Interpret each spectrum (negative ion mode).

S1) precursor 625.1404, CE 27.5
151.0037 8
271.0246 59
299.0194 100
300.0260 15
301.0350 42 C15H9O7-
462.0801 29 C21H18O12-•
463.0881 38 C21H19O12-
625.1406 77 C27H29O17- precursor
Annotation: [M-H]- of C27H30O17; a weak lead is q-Gal-glu, O=c1c(OC2OC(CO)C(O)C(O)C2O)c(-c2ccc(O)c(O)c2)oc2cc(OC3OC(CO)C(O)C(O)C3O)cc(O)c12 or something close to it. Confidence 0.65.
Chance of each structure for C27H30O17 [M-H]-: q-Gal-glu, O=c1c(OC2OC(CO)C(O)C(O)C2O)c(-c2ccc(O)c(O)c2)oc2cc(OC3OC(CO)C(O)C(O)C3O)cc(O)c12 (65%); COC1OC(Oc2cc(O)c3c(=O)c(OC4OC(CO)C(O)C(O)C4O)c(-c4ccc(O)c(O)c4)oc3c2)C(O)C(O)C1O (4%); not listed (31%)

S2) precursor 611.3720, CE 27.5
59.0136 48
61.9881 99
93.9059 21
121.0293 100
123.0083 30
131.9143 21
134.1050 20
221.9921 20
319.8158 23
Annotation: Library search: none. No confident formula. Low-mass fragments fit 121.0293 C7H5O2-, 59.0136 C2H3O2-.

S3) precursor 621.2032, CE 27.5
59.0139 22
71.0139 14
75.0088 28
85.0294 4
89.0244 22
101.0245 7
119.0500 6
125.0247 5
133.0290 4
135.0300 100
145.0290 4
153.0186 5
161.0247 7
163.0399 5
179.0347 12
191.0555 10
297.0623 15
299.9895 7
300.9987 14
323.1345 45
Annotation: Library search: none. No confident formula. Low-mass fragments fit 119.0500 C8H7O-, 101.0245 C4H5O3-, 89.0244 C3H5O3-, 75.0088 C2H3O3-, 71.0139 C3H3O2-, 59.0139 C2H3O2-.

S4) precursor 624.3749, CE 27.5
59.0137 6 C2H3O2-
61.9883 100
69.9839 12
Annotation: Tentative composition C33H54NO10-. Confidence 0.84.

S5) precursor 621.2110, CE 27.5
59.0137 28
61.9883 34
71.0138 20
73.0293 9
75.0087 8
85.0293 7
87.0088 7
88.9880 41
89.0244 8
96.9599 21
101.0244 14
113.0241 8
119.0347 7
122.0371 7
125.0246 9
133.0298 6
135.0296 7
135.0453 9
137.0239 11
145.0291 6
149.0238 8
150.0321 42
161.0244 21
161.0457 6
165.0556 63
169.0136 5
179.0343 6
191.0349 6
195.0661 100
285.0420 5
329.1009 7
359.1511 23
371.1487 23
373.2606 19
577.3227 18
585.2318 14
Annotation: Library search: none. No confident formula. Low-mass fragments fit 161.0457 C6H9O5-, 125.0246 C6H5O3-, 113.0241 C5H5O3-, 101.0244 C4H5O3-, 89.0244 C3H5O3-, 87.0088 C3H3O3-, 85.0293 C4H5O2-, 75.0087 C2H3O3-, 73.0293 C3H5O2-, 71.0138 C3H3O2-, 59.0137 C2H3O2-.

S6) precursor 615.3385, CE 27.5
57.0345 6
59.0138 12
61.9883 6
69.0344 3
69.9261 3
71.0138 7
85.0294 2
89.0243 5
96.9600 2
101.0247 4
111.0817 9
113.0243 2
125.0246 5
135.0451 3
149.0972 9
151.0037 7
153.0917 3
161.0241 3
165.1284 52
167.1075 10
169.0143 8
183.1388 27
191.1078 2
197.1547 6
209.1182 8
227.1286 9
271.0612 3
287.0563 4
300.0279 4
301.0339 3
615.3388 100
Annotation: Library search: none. Candidate ion formulas, none certain: C31H51O12- (score 0.88, explains 96%). Under C31H51O12-: main product ions: 287.0563 C15H11O6-, 271.0612 C15H11O5-, 227.1286 C12H19O4-, 209.1182 C12H17O3-, 197.1547 C12H21O2-, 191.1078 C12H15O2-, 183.1388 C11H19O2-, 169.0143 C7H5O5-, 167.1075 C10H15O2-, 165.1284 C11H17O-, 161.0241 C9H5O3-, 153.0917 C9H13O2-, 149.0972 C10H13O-, 135.0451 C8H7O2-, 125.0246 C6H5O3-, 113.0243 C5H5O3-, 111.0817 C7H11O-, 101.0247 C4H5O3-, 89.0243 C3H5O3-, 85.0294 C4H5O2-, 71.0138 C3H3O2-, 69.0344 C4H5O-, 59.0138 C2H3O2-, 57.0345 C3H5O-.

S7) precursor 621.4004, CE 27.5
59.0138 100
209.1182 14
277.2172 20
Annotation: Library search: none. Candidate ion formulas, none certain: C35H57O9- (score 0.83, explains 85%). If right, neutral C35H58O9, [M-H]-. Under C35H57O9-: fragments: 277.2172 C18H29O2-, 209.1182 C12H17O3-, 59.0138 C2H3O2-.

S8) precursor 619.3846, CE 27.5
58.0060 1
59.0138 7 C2H3O2-
61.9883 4
71.0139 3 C3H3O2-
71.0502 1 C4H7O-
72.9932 1 C2HO3-
73.0296 1 C3H5O2-
75.0087 9 C2H3O3-
78.9592 1
85.0295 1 C4H5O2-
86.0013 1
89.0244 2 C3H5O3-
96.9600 1
99.0090 1 C4H3O3-
99.9258 1
101.0245 2 C4H5O3-
113.0246 1 C5H5O3-
115.9208 1
116.9286 1
117.0203 1 C4H5O4-
129.0196 2 C5H5O4-
145.0295 1 C9H5O2-
147.0299 2 C5H7O5-
165.0404 11 C5H9O6-
303.8231 1
435.3282 4 C30H43O2-
453.3378 2 C30H45O3-
601.3732 5
619.3849 100 C35H55O9- precursor
Annotation: Tentative composition C35H55O9-. Confidence 0.83.

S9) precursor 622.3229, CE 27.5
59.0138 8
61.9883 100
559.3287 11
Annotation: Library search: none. Candidate ion formulas, none certain: C32H48NO11- (score 0.82, explains 95%). Low-mass fragments fit 59.0138 C2H3O2-.

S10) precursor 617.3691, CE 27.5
59.0138 7 C2H3O2-
61.9882 2
71.0138 5 C3H3O2-
71.0500 1 C4H7O-
73.0294 1 C3H5O2-
78.9591 4
85.0296 1 C4H5O2-
87.0090 1 C3H3O3-
89.0244 5 C3H5O3-
93.0347 1 C6H5O-
96.9601 2
96.9696 4
99.9255 1
101.0243 2 C4H5O3-
115.9206 1
126.9732 1
131.0350 2 C5H7O4-
133.0292 1 C8H5O2-
137.0240 1 C7H5O3-
161.0242 2 C9H5O3-
171.1021 1 C9H15O3-
310.2213 1
407.2979 1
421.3094 1
422.5067 1
425.3028 1
439.3204 1
441.3393 1 C29H45O3-
457.3298 1
465.3013 3 C30H41O4-
467.3149 1
473.3331 1
499.3092 1
579.2783 1
599.3588 7 C35H51O8- (loss of H2O)
617.3696 100 C35H53O9- precursor
Annotation: Tentative composition C35H53O9-. Confidence 0.82.

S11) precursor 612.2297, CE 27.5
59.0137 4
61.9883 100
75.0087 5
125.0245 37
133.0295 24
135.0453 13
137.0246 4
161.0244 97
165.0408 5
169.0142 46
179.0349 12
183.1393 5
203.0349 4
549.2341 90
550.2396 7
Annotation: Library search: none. Candidate ion formulas, none certain: C28H38NO14- (score 0.90, explains 92%). Under C28H38NO14-: fragment formulas: 203.0349 C11H7O4-, 183.1393 C11H19O2-, 179.0349 C9H7O4-, 169.0142 C7H5O5-, 165.0408 C5H9O6-, 161.0244 C9H5O3-, 137.0246 C7H5O3-, 135.0453 C8H7O2-, 133.0295 C8H5O2-, 125.0245 C6H5O3-, 75.0087 C2H3O3-, 59.0137 C2H3O2-.

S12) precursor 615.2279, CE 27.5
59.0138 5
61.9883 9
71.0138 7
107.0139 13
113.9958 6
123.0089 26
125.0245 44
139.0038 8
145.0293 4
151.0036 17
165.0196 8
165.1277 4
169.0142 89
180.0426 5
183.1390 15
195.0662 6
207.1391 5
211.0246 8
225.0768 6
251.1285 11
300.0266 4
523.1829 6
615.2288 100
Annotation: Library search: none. No confident formula. Low-mass fragments fit 125.0245 C6H5O3-, 71.0138 C3H3O2-, 59.0138 C2H3O2-.

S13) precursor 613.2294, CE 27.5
61.9883 5
121.0296 5 C7H5O2-
122.0374 14 C7H6O2-•
125.0246 5 C6H5O3-
137.0246 6 C7H5O3-
149.0245 18 C8H5O3-
150.0322 85 C8H6O3-•
151.0038 4
165.0193 14 C8H5O4-
165.0557 100 C9H9O3-
166.0271 9
169.0141 5 C7H5O5-
180.0428 14 C9H8O4-•
181.0508 14 C9H9O4-
195.0662 73 C10H11O4-
225.0767 9 C11H13O5-
387.1465 10 C21H23O7-
417.1554 13 C22H25O8-
Annotation: [M-H]- of C32H38O12; a weak lead is buddlenol C, COc1cc(C(O)C(CO)Oc2c(OC)cc(C3OCC4C(c5cc(OC)c(O)c(OC)c5)OCC34)cc2OC)ccc1O or something close to it. Class: Furanoid lignans. Confidence 0.52.
Chance of each structure for C32H38O12 [M-H]-: buddlenol C, COc1cc(C(O)C(CO)Oc2c(OC)cc(C3OCC4C(c5cc(OC)c(O)c(OC)c5)OCC34)cc2OC)ccc1O (38%); COc1cc(OC(CO)C(O)c2cc(OC)c(O)c(OC)c2)ccc1C1OCC2C(c3cc(OC)c(O)c(OC)c3)OCC12 (3%); not listed (59%)

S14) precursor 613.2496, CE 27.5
59.0138 6 C2H3O2-
61.9883 14
71.0139 5 C3H3O2-
107.0139 12
123.0088 11
125.0245 49 C6H5O3-
139.0039 4
140.0115 3
150.0322 3
151.0038 7
165.0557 3 C9H9O3-
169.0142 67 C7H5O5-
285.0407 7 C15H9O6-
329.2332 3 C18H33O5-
475.1085 5 C19H23O14-
613.2496 100 C29H41O14- precursor
Annotation: Tentative composition C29H41O14-. Confidence 0.83.

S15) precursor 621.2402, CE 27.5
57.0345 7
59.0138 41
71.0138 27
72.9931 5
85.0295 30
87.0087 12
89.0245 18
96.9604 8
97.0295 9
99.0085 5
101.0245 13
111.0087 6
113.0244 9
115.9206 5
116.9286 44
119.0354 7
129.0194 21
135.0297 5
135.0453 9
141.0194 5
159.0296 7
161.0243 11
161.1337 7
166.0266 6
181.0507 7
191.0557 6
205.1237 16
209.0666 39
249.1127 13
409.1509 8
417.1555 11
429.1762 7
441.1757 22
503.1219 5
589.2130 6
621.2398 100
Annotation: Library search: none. No confident formula. Low-mass fragments fit 161.1337 C12H17-, 129.0194 C5H5O4-, 119.0354 C4H7O4-, 113.0244 C5H5O3-, 111.0087 C5H3O3-, 101.0245 C4H5O3-, 99.0085 C4H3O3-, 97.0295 C5H5O2-, 89.0245 C3H5O3-, 87.0087 C3H3O3-, 85.0295 C4H5O2-, 72.9931 C2HO3-, 71.0138 C3H3O2-, 59.0138 C2H3O2-, 57.0345 C3H5O-.

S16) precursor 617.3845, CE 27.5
117.0347 29 C8H5O-
119.0503 8 C8H7O-
145.0295 97 C9H5O2-
617.3843 100 C39H53O6- precursor
Annotation: [M-H]- of C39H54O6; a weak lead is 3-O-E-p-coumaroyl alphitolic acid, C=C(C)C1CCC2(C(=O)O)CCC3(C)C(CCC4C5(C)CC(O)C(OC(=O)C=Cc6ccc(O)cc6)C(C)(C)C5CCC43C)C12 or something close to it. Confidence 0.66.
Chance of each structure for C39H54O6 [M-H]-: 3-O-cis-Coumaroylmaslinic acid, CC1(C)CCC2(C(=O)O)CCC3(C)C(=CCC4C5(C)CC(O)C(OC(=O)C=Cc6ccc(O)cc6)C(C)(C)C5CCC43C)C2C1 (10%); CC1CCC2(C(=O)O)CCC3(C)C(=CCC4C5(C)CC(O)C(OC(=O)C=Cc6ccc(O)cc6)C(C)(C)C5CCC43C)C2C1C (5%); 3-O-E-p-coumaroyl alphitolic acid, C=C(C)C1CCC2(C(=O)O)CCC3(C)C(CCC4C5(C)CC(O)C(OC(=O)C=Cc6ccc(O)cc6)C(C)(C)C5CCC43C)C12 (5%); CC1CC(C(=O)O)C2CCC3(C)C(=CCC4C5(C)CC(O)C(OC(=O)C=Cc6ccc(O)cc6)C(C)(C)C5CCC43C)C2C1C (4%); not listed (76%)

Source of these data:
Study organism: Rosa multiflora
Instrument: Q Exactive
Study: Reference metabolome of Rosa multiflora, several tissues, redundant spectra removed
